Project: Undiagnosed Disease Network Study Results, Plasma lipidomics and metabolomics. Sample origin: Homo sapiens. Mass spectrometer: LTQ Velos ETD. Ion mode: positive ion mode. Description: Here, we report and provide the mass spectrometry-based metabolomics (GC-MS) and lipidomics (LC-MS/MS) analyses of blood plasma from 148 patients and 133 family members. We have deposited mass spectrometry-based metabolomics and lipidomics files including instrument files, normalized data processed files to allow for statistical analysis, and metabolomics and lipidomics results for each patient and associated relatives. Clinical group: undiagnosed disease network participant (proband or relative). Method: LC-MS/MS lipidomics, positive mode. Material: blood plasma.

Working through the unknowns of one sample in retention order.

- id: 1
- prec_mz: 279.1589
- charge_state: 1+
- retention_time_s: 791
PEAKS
> 109.1007	2.5
> 144.8376	2.1
> 149.0234	100.0 C8H5O3+
> 155.8541	2.0
> 157.9832	1.6
> 220.9714	5.3
> 226.2208	2.1
> 255.0207	1.8
> 262.1794	3.5
> 270.7785	2.1
Interpretation: Likely formula C16H22O4 ([M+H]+, ion C16H23O4+). Class: Benzene and substituted derivatives. Estimated probability 0.89.
Structure candidates for C16H22O4 [M+H]+, most likely first: Dibutyl phthalate, CCCCOC(=O)c1ccccc1C(=O)OCCCC: 30%; Diisobutyl phthalate, CC(C)COC(=O)c1ccccc1C(=O)OCC(C)C: 8%; MEHP, CCCCC(CC)COC(=O)c1ccccc1C(=O)O: 5%; Octyl hydrogen phthalate, CCCCCCCCOC(=O)c1ccccc1C(=O)O: 5%; other: 52%

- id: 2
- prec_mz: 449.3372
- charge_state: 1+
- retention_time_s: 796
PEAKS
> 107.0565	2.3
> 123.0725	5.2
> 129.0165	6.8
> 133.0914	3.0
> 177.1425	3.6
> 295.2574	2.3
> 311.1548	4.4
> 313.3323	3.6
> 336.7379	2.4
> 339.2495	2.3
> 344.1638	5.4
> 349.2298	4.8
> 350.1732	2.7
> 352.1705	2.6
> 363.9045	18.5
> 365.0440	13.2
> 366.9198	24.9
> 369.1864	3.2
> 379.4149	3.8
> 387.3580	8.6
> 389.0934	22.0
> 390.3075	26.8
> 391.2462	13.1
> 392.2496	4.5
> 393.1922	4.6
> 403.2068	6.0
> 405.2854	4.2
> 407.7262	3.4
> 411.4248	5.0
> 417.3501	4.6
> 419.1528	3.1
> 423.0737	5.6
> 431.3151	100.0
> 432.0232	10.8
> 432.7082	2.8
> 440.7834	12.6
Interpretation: Best ion formula, uncertain: C26H45N2O4+. A better scan would help confirm this. Some main peaks are unassigned, so the spectrum may be mixed.

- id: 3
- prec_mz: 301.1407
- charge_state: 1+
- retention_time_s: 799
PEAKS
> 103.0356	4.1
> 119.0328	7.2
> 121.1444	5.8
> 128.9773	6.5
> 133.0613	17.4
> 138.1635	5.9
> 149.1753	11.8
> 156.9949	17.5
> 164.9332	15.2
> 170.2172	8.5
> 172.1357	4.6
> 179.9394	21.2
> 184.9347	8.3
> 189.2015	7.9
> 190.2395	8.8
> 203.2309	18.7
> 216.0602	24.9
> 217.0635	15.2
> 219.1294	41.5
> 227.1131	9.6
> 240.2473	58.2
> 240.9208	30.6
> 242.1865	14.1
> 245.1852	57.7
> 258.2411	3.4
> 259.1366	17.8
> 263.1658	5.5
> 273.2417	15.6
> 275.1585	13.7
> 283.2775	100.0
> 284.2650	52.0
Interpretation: Ion formula C16H22NaO4+; adduct and structure open. Another ion of the same compound would help confirm this. Some main peaks are unassigned, so the spectrum may be mixed.

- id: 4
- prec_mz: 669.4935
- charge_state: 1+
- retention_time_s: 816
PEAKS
> 146.9818	13.6 C2H5NaO4P+
> 446.4354	2.9
> 464.4459	3.2
> 486.4279	100.0 C30H57NNaO2+
> 610.4199	46.3 C32H62NNaO6P+
> 669.4963	3.6 C35H71N2NaO6P+ (precursor)
Interpretation: Tentatively the lipid SM 30:1;O2 (C35H71N2O6P, [M+Na]+). Estimated probability 0.54.

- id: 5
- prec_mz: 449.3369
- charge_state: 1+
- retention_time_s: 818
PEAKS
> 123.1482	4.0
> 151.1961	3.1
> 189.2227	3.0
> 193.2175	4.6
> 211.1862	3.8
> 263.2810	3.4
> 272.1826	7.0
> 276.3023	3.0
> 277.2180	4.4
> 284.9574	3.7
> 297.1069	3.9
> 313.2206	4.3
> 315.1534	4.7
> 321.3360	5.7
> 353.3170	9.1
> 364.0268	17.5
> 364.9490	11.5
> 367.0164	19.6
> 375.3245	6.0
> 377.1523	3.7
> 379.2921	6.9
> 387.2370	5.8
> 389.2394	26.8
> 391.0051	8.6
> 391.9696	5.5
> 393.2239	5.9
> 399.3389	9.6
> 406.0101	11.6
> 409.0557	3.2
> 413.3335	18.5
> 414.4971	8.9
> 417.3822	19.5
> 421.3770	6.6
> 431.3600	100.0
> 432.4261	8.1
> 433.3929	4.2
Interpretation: Best ion formula, uncertain: C26H45N2O4+. A better scan would help confirm this. Some main peaks are unassigned, so the spectrum may be mixed.

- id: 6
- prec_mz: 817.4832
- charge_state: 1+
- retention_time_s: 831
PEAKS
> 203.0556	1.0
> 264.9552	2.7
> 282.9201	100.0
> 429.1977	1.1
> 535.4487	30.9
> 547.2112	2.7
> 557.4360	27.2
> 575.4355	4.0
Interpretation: Best ion formula, uncertain: C40H75NaO13P+. A better scan would help confirm this. Some main peaks are unassigned, so the spectrum may be mixed.

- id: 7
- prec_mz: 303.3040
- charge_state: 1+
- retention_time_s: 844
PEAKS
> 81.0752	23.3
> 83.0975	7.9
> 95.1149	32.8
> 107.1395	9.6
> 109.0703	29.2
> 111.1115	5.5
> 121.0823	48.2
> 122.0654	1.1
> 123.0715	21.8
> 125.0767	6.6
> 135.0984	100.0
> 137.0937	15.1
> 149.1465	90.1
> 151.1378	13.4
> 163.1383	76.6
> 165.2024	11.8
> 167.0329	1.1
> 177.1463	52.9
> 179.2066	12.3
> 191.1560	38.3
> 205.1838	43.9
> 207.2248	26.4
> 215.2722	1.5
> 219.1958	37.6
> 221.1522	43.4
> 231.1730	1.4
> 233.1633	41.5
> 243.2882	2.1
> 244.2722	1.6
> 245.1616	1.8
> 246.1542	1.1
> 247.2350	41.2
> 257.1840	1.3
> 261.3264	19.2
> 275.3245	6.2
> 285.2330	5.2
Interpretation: Ion formula C22H39+; adduct and structure open. A better scan would help confirm this. Some main peaks are unassigned, so the spectrum may be mixed.

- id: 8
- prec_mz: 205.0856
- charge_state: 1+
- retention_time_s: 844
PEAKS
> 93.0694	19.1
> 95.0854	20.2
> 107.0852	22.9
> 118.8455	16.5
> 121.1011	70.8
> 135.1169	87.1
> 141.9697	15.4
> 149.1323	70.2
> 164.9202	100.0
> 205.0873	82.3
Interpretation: Ion formula C12H13O3+; adduct and structure open. A better scan would help confirm this.

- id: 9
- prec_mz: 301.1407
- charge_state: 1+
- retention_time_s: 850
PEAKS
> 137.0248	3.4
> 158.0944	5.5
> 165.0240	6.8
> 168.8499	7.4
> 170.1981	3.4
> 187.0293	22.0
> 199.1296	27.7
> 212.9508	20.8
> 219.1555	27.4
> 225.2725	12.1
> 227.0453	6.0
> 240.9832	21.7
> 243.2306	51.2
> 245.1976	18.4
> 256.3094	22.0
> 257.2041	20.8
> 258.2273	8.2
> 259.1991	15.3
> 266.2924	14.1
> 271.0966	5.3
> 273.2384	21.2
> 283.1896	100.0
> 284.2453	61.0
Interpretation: Best ion formula, uncertain: C16H22NaO4+. A better scan would help confirm this. Some main peaks are unassigned, so the spectrum may be mixed.

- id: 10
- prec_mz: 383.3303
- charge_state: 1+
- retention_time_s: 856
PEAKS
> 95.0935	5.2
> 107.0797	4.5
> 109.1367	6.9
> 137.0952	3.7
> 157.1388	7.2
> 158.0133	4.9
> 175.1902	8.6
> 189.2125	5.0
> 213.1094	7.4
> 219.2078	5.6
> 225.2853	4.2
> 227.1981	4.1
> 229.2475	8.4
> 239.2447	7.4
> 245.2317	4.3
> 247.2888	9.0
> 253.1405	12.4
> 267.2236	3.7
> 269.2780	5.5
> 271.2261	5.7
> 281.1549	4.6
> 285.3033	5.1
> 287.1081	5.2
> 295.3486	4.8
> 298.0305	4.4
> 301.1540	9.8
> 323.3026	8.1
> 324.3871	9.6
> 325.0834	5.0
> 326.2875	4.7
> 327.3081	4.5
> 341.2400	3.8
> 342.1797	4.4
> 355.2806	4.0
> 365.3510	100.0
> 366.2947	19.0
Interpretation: Best ion formula, uncertain: C27H43O+. A better scan would help confirm this.

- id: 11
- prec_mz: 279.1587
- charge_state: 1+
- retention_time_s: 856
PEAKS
> 90.9006	2.0
> 149.0233	100.0 C8H5O3+
> 150.1088	1.7
> 189.2091	1.6
> 214.8179	1.6
> 220.9717	2.6
> 229.8883	1.7
> 235.0862	1.7
> 240.2802	1.7
> 249.0010	2.1
> 249.7634	1.6
> 255.2614	1.7
> 255.8046	1.9
> 258.1971	1.6
> 262.1796	3.1
> 266.2766	1.9
Interpretation: Likely formula C16H22O4 ([M+H]+, ion C16H23O4+). Class: Benzene and substituted derivatives. A better scan would help confirm this. Estimated probability 0.74.
Structure candidates for C16H22O4 [M+H]+, most likely first: Dibutyl phthalate, CCCCOC(=O)c1ccccc1C(=O)OCCCC: 16%; Diisobutyl phthalate, CC(C)COC(=O)c1ccccc1C(=O)OCC(C)C: 6%; Octyl hydrogen phthalate, CCCCCCCCOC(=O)c1ccccc1C(=O)O: 5%; other: 73%

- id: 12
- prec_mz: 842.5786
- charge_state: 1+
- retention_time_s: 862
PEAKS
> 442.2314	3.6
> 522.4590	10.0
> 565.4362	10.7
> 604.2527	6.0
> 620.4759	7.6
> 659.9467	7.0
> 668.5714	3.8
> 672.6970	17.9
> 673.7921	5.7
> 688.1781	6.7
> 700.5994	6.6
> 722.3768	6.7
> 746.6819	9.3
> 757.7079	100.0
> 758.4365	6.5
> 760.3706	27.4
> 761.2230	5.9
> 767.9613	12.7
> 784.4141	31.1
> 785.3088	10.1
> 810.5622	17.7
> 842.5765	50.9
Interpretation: Best ion formula, uncertain: C50H76N5O6+. Another ion of the same compound would help confirm this. Some main peaks are unassigned, so the spectrum may be mixed.

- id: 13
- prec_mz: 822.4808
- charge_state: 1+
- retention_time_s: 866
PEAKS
> 184.0292	1.1
> 386.1049	4.9 C24H17KN3+
> 548.3356	5.5
> 604.2850	47.4
> 737.1880	3.0
> 740.1091	1.4
> 762.4688	3.4
> 763.4748	5.8
> 764.4086	1.6
> 765.8037	4.0
> 766.4588	100.0 C47H67KO6+•
> 804.6956	2.3
Interpretation: [M+K]+ of C48H69N3O6; a weak lead is Irganox 3114, CC(C)(C)c1cc(Cn2c(=O)n(Cc3cc(C(C)(C)C)c(O)c(C(C)(C)C)c3)c(=O)n(Cc3cc(C(C)(C)C)c(O)c(C(C)(C)C)c3)c2=O)cc(C(C)(C)C)c1O or something close to it. Another ion of the same compound would help confirm this. Estimated probability 0.61.

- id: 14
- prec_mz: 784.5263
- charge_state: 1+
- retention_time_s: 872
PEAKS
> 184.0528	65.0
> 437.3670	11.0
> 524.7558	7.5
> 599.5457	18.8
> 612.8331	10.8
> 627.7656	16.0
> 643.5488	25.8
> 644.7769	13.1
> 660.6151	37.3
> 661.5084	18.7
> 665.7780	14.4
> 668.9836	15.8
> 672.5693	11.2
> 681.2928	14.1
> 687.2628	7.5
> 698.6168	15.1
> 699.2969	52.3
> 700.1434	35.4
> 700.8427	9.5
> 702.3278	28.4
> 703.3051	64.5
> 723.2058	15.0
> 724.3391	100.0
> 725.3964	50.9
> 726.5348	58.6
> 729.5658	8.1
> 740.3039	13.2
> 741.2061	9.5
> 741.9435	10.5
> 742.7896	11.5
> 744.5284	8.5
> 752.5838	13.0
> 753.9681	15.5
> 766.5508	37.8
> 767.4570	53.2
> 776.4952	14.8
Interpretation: Best ion formula, uncertain: C46H75NO7P+. A better scan would help confirm this. Some main peaks are unassigned, so the spectrum may be mixed.

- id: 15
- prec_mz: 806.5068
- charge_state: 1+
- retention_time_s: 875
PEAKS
> 219.2300	1.9
> 241.1419	12.4 C11H19N3O3+•
> 370.1506	62.8
> 371.1729	8.6 C22H24N2NaO2+
> 588.3639	100.0 C35H51NNaO5+
> 589.3602	27.2 C34H50N2NaO5+
> 721.4894	6.1 C45H66N2NaO4+
> 724.4950	8.3 C47H66NO5+
> 746.3627	1.0
> 747.4529	2.5
Interpretation: Likely formula C48H69N3O6 ([M+Na]+, ion C48H69N3NaO6+). Class: Benzene and substituted derivatives. A better scan would help confirm this. Estimated probability 0.75.
Structure candidates for C48H69N3O6 [M+Na]+, most likely first: Irganox 3114, CC(C)(C)c1cc(Cn2c(=O)n(Cc3cc(C(C)(C)C)c(O)c(C(C)(C)C)c3)c(=O)n(Cc3cc(C(C)(C)C)c(O)c(C(C)(C)C)c3)c2=O)cc(C(C)(C)C)c1O: 30%; other: 70%

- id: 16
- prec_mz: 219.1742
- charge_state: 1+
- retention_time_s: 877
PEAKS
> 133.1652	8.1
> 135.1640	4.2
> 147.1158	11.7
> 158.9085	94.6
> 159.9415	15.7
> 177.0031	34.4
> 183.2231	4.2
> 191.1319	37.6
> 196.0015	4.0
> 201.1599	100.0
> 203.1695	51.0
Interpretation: Best ion formula, uncertain: C15H23O+. A better scan would help confirm this. Some main peaks are unassigned, so the spectrum may be mixed.
